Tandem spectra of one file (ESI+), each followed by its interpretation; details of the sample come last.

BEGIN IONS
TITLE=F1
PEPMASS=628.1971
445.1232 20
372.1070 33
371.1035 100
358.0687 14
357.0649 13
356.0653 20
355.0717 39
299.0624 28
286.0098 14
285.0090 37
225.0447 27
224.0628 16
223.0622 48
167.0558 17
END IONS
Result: Reads as siloxane background ion. (p = 0.95). tR 11.1 min.

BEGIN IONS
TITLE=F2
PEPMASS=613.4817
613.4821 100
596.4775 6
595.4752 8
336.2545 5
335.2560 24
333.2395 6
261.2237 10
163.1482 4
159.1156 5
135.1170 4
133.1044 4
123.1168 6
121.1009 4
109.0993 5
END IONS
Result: Ion formula probably C39H65O5+. tR 11.2 min.

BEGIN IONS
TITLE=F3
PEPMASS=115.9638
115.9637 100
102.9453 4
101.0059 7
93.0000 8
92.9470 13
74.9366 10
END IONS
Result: Reads as inorganic or metal-containing ion. (p = 0.65). tR 11.3 min.

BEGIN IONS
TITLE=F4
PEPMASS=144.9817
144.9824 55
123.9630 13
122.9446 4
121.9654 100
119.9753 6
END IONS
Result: Reads as inorganic or metal-containing ion. (p = 0.80). tR 11.3 min.

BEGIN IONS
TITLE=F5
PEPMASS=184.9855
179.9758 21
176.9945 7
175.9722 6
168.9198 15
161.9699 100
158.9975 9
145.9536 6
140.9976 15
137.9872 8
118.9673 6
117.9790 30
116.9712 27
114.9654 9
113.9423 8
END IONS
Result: Reads as inorganic or metal-containing ion. (p = 0.80). tR 11.3 min.

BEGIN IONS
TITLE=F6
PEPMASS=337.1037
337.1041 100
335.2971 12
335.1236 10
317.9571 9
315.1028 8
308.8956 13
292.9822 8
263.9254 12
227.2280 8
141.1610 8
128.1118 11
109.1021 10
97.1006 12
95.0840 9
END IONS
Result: Ion formula probably C18H18NaO5+. A better scan would help confirm this. tR 11.3 min.

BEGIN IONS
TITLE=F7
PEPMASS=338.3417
338.3420 100 C22H44NO+ precursor
322.3193 3
321.3146 12 C22H41O+ (loss of NH3)
303.3041 3 C22H39+ (loss of H2O + NH3)
149.1322 2 C11H17+ (loss of C11H27NO)
142.1221 2 C8H16NO+ (loss of C14H28)
135.1168 2 C10H15+
128.1066 2 C7H14NO+
121.1004 2 C9H13+
114.0910 2 C6H12NO+
111.1165 2 C8H15+
100.0758 2 C5H10NO+
97.1008 4 C7H13+
83.0849 3 C6H11+
END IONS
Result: Tentatively the lipid FA 22:1 amide (C22H43NO, [M+H]+). (p = 0.51). tR 11.4 min.

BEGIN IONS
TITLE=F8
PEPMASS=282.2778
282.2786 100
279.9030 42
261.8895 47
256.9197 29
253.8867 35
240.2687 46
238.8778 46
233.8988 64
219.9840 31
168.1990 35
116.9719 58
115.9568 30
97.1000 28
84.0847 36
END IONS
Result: No annotation. tR 11.4 min.

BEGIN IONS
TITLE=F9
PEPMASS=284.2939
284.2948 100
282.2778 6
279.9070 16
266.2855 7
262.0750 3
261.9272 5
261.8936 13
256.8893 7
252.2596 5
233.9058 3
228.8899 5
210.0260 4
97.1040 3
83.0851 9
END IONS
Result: Ion formula probably C18H38NO+. A better scan would help confirm this. tR 11.4 min.

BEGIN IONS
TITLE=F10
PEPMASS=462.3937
462.3921 70 C29H52NO3+ precursor
460.0323 8
445.3866 36
444.3824 100 C29H50NO2+ (loss of H2O)
417.3877 24
416.3910 26
236.7450 8
180.1026 10 C10H14NO2+
164.0752 9
154.0862 15 C8H12NO2+
152.1080 7
150.0937 10
139.0748 9 C8H11O2+
138.0895 13
END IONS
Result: Ion formula probably C29H52NO3+. (p = 0.83). tR 11.5 min.

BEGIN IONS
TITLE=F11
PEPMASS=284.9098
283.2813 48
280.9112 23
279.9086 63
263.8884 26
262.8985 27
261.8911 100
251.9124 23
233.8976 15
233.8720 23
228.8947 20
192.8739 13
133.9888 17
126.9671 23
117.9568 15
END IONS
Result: Reads as inorganic or metal-containing ion. (p = 0.65). tR 11.6 min.

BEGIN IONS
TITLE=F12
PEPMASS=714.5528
698.5533 6
697.5438 36
696.5411 86 C40H74NO8+ (loss of H2O)
552.4963 13 C34H66NO4+ (loss of C6H10O5)
535.4924 22
534.4878 72 C34H64NO3+ (loss of C6H12O6)
518.4975 6
517.4833 10 C31H65O5+ (loss of C9H11NO4)
516.4807 17
504.4797 7
280.2640 14 C18H34NO+
263.2563 20
262.2528 100 C18H32N+
250.2535 12 C17H32N+
END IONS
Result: Tentatively the lipid HexCer 34:2;O3 (C40H75NO9, [M+H]+). (p = 0.61). tR 11.7 min.

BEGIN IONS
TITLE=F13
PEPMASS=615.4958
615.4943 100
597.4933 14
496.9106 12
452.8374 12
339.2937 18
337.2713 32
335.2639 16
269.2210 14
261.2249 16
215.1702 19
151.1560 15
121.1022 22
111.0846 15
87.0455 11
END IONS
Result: Composition C39H67O5+; not identified further. A better scan would help confirm this. Much of the strong signal is not assigned to this ion. tR 11.7 min.

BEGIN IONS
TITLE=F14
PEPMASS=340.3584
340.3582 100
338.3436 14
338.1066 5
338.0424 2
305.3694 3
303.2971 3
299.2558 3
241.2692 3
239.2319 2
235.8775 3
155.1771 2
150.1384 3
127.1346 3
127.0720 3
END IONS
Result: Ion formula probably C22H46NO+. A better scan would help confirm this. tR 11.8 min.

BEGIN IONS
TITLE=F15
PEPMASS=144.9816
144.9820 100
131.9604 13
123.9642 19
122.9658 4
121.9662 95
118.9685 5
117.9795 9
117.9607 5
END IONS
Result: Reads as inorganic or metal-containing ion. (p = 0.80). tR 11.8 min.

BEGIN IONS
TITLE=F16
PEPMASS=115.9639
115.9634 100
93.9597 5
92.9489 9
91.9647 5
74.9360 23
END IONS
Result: Reads as inorganic or metal-containing ion. A better scan would help confirm this. (p = 0.75). tR 11.9 min.

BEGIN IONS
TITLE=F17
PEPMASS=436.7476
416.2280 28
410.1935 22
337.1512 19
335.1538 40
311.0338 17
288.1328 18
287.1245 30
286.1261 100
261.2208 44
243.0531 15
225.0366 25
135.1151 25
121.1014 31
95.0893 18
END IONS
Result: Fragments with one fitting formula: 121.1014 C9H13+. tR 12.1 min.

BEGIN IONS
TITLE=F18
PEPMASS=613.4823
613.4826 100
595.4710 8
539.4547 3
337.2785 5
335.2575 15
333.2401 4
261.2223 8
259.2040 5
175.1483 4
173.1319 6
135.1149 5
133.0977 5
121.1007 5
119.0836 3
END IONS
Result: Composition C39H65O5+; not identified further. A better scan would help confirm this. tR 12.1 min.

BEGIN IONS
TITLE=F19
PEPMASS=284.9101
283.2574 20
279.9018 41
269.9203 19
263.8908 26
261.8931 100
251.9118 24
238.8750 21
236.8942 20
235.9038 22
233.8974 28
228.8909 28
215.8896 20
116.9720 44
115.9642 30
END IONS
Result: Reads as inorganic or metal-containing ion. (p = 0.65). tR 12.2 min.

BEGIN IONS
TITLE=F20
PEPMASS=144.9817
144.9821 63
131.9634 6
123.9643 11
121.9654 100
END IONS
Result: Reads as inorganic or metal-containing ion. (p = 0.80). tR 12.3 min.

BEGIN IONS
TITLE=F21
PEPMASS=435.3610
211.1094 11 C8H20O4P+
198.9993 4
116.9918 7
113.1316 24 C8H17+
98.9839 100 H4O4P+
END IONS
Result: Tentatively Tris(2-ethylhexyl)phosphate, CCCCC(CC)COP(=O)(OCC(CC)CCCC)OCC(CC)CCCC (C24H51O4P, [M+H]+). Likely class: Organic phosphoric acids and derivatives. A better scan would help confirm this. (p = 0.53). tR 12.4 min.
Chance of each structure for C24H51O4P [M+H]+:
- Tris(2-ethylhexyl)phosphate, CCCCC(CC)COP(=O)(OCC(CC)CCCC)OCC(CC)CCCC 0.53
- trioctyl phosphate, CCCCCCCCOP(=O)(OCCCCCCCC)OCCCCCCCC 0.03
- not listed 0.44

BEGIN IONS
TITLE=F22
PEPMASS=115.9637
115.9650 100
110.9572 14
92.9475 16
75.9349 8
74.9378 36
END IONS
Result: Reads as inorganic or metal-containing ion. (p = 0.80). tR 12.4 min.

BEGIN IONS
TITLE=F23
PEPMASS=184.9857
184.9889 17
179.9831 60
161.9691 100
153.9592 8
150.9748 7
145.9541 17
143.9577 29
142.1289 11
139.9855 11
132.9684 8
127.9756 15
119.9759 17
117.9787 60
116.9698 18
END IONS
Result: Reads as inorganic or metal-containing ion. (p = 0.80). tR 12.4 min.

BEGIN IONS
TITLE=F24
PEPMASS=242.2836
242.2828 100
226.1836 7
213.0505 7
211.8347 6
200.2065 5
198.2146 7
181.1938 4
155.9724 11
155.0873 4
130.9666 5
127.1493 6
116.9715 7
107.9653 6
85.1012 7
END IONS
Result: Ion formula probably C16H36N+. A better scan would help confirm this. tR 12.5 min.

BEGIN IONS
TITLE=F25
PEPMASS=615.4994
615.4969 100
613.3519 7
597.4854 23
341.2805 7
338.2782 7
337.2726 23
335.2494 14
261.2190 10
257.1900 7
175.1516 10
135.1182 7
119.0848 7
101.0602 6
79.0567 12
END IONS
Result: Ion formula probably C39H67O5+. A better scan would help confirm this. tR 12.5 min.

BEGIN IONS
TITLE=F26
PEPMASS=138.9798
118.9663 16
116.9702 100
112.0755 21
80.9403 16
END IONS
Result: Reads as inorganic or metal-containing ion. (p = 0.65). tR 12.8 min.

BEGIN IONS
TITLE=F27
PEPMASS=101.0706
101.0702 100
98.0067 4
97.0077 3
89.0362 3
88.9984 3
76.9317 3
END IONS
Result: Ion formula probably C4H9N2O+. A better scan would help confirm this. tR 12.8 min.

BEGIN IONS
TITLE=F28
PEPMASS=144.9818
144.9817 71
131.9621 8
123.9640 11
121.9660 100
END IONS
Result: Reads as inorganic or metal-containing ion. (p = 0.80). tR 13.0 min.

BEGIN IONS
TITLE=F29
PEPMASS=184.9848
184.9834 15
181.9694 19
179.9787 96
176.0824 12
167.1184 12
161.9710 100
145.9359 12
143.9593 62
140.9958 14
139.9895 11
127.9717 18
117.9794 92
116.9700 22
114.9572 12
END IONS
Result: Reads as inorganic or metal-containing ion. (p = 0.80). tR 13.0 min.

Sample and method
Organism or sample type: Citrus sinensis
Mass spectrometer: maXis 4G
Preparation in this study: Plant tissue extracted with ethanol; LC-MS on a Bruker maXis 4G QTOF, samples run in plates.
Hlb disease rating: 1
Health: Non-Survivor
Genotype: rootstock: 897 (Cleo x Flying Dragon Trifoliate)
Strain: Ruby Red
Material: Leaf
Dataset: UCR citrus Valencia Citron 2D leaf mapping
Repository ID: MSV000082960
